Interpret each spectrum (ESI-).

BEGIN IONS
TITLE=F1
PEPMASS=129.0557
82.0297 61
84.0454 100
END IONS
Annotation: Ion formula C6H9O3-; adduct and structure open. A better scan would help confirm this. RT 221 s. Energy setting: 30.

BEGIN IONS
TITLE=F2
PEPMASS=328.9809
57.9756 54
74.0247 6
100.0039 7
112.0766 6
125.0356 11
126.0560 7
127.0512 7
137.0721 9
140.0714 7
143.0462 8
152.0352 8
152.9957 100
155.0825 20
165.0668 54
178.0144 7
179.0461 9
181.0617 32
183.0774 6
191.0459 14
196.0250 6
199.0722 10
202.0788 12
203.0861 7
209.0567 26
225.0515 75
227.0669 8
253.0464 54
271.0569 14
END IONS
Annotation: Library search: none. No confident formula. By mass alone: 127.0512 C5H7N2O2-, 126.0560 C6H8NO2-, 125.0356 C5H5N2O2-, 112.0766 C6H10NO-, 100.0039 C3H2NO3-, 74.0247 C2H4NO2-. RT 216 s. Energy setting: 30.

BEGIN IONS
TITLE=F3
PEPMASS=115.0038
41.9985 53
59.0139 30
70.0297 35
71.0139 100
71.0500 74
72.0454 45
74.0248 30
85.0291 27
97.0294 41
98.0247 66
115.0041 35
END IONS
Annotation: Ion formula C4H3O4-; adduct and structure open. The spectrum may be mixed. RT 217 s. Energy setting: 30.

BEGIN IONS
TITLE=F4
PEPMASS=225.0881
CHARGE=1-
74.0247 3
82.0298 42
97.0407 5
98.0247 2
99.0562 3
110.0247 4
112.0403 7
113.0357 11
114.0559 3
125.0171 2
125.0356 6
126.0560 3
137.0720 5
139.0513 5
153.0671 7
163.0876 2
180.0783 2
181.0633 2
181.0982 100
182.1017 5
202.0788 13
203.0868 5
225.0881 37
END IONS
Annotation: Likely PyroGlu-Pro, O=C1CCC(C(=O)N2CCCC2C(=O)O)N1 or a close isomer (C10H14N2O4, [M-H]-). Estimated probability 0.82. RT 221 s. Energy setting: 30.
Structure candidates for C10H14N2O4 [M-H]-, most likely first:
  PyroGlu-Pro, O=C1CCC(C(=O)N2CCCC2C(=O)O)N1 (82%)
  CC1NC(C(=O)N2CCCC2C(=O)O)=CO1 (5%)
  other (13%)
Annotated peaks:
  m/z 225.0881 C10H13N2O4- precursor
  m/z 181.0982 C9H13N2O2-
  m/z 153.0671 C7H9N2O2-
  m/z 139.0513 C6H7N2O2-
  m/z 137.0720 C7H9N2O-
  m/z 125.0356 C5H5N2O2-
  m/z 113.0357 C4H5N2O2-
  m/z 112.0403 C5H6NO2-
  m/z 110.0247 C5H4NO2-
  m/z 97.0407 C4H5N2O-
  m/z 82.0298 C4H4NO-

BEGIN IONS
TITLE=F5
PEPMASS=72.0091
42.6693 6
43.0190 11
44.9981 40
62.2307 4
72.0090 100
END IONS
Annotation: Best ion formula, uncertain: C2H2NO2-. Another ion of the same compound would help confirm this. Estimated probability 0.89. RT 221 s. Energy setting: 30.
Annotated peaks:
  m/z 72.0090 C2H2NO2- precursor
  m/z 44.9981 CHO2-

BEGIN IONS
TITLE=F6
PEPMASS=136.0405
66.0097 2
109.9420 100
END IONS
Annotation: Best ion formula, uncertain: C7H6NO2-. Another ion of the same compound would help confirm this. RT 215 s. Energy setting: 30.

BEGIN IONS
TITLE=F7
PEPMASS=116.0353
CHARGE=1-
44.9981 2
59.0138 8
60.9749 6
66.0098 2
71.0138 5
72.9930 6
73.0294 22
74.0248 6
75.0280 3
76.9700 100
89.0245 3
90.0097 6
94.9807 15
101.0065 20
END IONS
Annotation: Ion C4H6NO3-, likely [M-H]- of C4H7NO3; structure open. Much of the strong signal is not assigned to this ion. RT 219 s. Energy setting: 30.

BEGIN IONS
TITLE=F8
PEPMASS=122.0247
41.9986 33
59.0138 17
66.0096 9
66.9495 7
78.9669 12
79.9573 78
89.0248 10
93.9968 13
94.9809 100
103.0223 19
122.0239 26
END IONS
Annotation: Ion C6H4NO2-, likely [M-H]- of C6H5NO2; structure open. RT 215 s. Energy setting: 30.

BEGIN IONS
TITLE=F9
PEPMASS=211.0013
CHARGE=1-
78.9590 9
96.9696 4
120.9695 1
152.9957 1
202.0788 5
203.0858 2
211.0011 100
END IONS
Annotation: Ion C5H8O7P-, likely [M-H]- of C5H9O7P; structure open. Estimated probability 0.82. RT 218 s. Energy setting: 30.
Structure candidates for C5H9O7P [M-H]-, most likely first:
  O=P1(O)OC2OCC(O)C(O)C2O1 (26%)
  O=P1(O)OC2OC(CO)C(O)C2O1 (17%)
  O=P1(O)OCC2OC(O1)C(O)C2O (7%)
  other (50%)
Annotated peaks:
  m/z 211.0011 C5H8O7P- precursor
  m/z 152.9957 C3H6O5P-
  m/z 120.9695 C2H2O4P-
  m/z 96.9696 H2O4P-
  m/z 78.9590 O3P-

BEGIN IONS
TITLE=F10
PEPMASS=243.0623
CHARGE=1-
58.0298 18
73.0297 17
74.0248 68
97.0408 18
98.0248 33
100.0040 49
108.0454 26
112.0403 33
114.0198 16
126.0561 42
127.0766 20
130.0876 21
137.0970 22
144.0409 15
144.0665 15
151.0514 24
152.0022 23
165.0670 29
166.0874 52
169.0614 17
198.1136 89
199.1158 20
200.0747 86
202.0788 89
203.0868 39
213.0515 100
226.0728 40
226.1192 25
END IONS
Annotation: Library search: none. No confident formula. Losses from the precursor: CH2O to 213.0515. By mass alone: 169.0614 C7H9N2O3-, 144.0665 C6H10NO3-, 126.0561 C6H8NO2-, 114.0198 C4H4NO3-, 112.0403 C5H6NO2-, 108.0454 C6H6NO-, 100.0040 C3H2NO3-, 98.0248 C4H4NO2-, 97.0408 C4H5N2O-, 74.0248 C2H4NO2-, 73.0297 C3H5O2-, 58.0298 C2H4NO-. The spectrum may be mixed. RT 217 s. Energy setting: 30.

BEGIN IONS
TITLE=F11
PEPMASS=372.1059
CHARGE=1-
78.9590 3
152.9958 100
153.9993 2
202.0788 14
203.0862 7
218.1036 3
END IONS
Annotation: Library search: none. Tentative formulas, best first: C12H23NO10P- (88% of fragment height). If right, neutral C12H24NO10P, [M-H]-. RT 215 s. Energy setting: 30.

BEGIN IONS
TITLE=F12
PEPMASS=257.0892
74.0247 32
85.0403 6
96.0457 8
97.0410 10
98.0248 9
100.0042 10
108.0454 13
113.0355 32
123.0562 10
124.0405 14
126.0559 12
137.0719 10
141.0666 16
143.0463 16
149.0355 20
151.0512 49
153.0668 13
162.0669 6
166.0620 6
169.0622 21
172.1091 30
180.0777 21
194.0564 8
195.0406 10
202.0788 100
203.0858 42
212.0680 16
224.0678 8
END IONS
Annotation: Ion C9H13N4O5-, likely [M-H]- of C9H14N4O5; structure open. Estimated probability 0.88. The spectrum may be mixed. RT 217 s. Energy setting: 30.
Annotated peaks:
  m/z 212.0680 C8H10N3O4-
  m/z 195.0406 C8H7N2O4-
  m/z 194.0564 C8H8N3O3-
  m/z 180.0777 C8H10N3O2-
  m/z 169.0622 C7H9N2O3-
  m/z 166.0620 C7H8N3O2-
  m/z 162.0669 C8H8N3O-
  m/z 153.0668 C7H9N2O2-
  m/z 151.0512 C7H7N2O2-
  m/z 149.0355 C7H5N2O2-
  m/z 143.0463 C5H7N2O3-
  m/z 141.0666 C6H9N2O2-
  m/z 137.0719 C7H9N2O-
  m/z 126.0559 C6H8NO2-
  m/z 124.0405 C6H6NO2-
  m/z 123.0562 C6H7N2O-
  m/z 113.0355 C4H5N2O2-
  m/z 108.0454 C6H6NO-
  m/z 100.0042 C3H2NO3-
  m/z 98.0248 C4H4NO2-
  m/z 97.0410 C4H5N2O-
  m/z 96.0457 C5H6NO-
  m/z 85.0403 C3H5N2O-
  m/z 74.0247 C2H4NO2-

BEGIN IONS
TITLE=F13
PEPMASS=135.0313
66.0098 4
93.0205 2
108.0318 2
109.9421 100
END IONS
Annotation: Best ion formula, uncertain: C5H3N4O-. RT 219 s. Energy setting: 30.

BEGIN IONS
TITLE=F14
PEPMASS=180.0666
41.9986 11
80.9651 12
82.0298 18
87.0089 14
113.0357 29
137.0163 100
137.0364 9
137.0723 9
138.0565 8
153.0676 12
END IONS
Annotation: Best ion formula, uncertain: C9H10NO3-. Another ion of the same compound would help confirm this. Much of the strong signal is not assigned to this ion. RT 219 s. Energy setting: 30.

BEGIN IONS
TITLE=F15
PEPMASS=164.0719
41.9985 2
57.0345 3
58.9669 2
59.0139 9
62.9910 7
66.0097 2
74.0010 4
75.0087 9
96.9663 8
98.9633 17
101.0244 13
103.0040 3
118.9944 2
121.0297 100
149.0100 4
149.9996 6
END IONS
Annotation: Ion C9H10NO2-, likely [M-H]- of C9H11NO2; structure open. Estimated probability 0.85. RT 218 s. Energy setting: 30.
Annotated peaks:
  m/z 121.0297 C7H5O2-
  m/z 59.0139 C2H3O2-

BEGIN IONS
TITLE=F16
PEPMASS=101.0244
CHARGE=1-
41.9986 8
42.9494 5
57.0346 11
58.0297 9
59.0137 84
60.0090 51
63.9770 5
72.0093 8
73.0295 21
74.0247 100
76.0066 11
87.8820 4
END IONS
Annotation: Ion C4H5O3-, likely [M-H]- of C4H6O3; structure open. Much of the strong signal is not assigned to this ion. The spectrum may be mixed. RT 219 s. Energy setting: 30.

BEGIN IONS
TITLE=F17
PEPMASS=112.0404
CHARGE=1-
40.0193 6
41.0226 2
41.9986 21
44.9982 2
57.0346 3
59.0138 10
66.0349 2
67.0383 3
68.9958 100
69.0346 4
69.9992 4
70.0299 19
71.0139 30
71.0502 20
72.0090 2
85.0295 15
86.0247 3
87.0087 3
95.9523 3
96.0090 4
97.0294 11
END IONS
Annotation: Ion C5H6NO2-, likely [M-H]- of C5H7NO2; structure open. Much of the strong signal is not assigned to this ion. RT 216 s. Energy setting: 30.

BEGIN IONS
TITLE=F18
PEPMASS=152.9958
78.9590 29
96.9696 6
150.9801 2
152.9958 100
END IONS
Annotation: Likely inorganic or metal-containing ion. Estimated probability 0.80. RT 215 s. Energy setting: 30.

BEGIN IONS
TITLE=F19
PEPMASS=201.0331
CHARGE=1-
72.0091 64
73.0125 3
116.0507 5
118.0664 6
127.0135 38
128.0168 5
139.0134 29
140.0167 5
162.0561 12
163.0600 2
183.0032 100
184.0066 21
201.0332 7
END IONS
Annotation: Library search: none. No confident formula. By mass alone: 72.0091 C2H2NO2-. RT 221 s. Energy setting: 30.

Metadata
Instrument: Thermo Orbitrap Exploris 120
Run type: pooled QC
Sample metadata: chromatography: HILIC; ACQUITY UPLC BEH Amide (150 x 2.1 mm, 1.7 μm); material: Tumor cells
Study: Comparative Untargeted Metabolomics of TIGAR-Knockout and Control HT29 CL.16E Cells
